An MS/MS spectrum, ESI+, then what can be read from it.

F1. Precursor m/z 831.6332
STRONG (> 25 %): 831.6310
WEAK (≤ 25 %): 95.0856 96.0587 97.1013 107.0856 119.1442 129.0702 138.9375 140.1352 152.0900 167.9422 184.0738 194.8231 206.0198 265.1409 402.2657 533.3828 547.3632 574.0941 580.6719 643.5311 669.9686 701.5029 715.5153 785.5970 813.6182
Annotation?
By mass alone: 129.0702 C10H9+, 107.0856 C8H11+, 97.1013 C7H13+, 95.0856 C7H11+. RT 7.4 min. CE 35.

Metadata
Source: Homo sapiens
Acquired on: Obitrap ID-X Tribrid
Study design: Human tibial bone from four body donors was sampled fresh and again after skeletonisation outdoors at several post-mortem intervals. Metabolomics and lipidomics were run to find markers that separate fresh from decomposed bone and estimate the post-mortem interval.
This injection: clinical group: deceased body donor; decomposition stage: Fresh; material: tibial bone; time: 2-10 days (fresh, pre-placement); method: reversed-phase C18, positive ESI, lipidomics
Title: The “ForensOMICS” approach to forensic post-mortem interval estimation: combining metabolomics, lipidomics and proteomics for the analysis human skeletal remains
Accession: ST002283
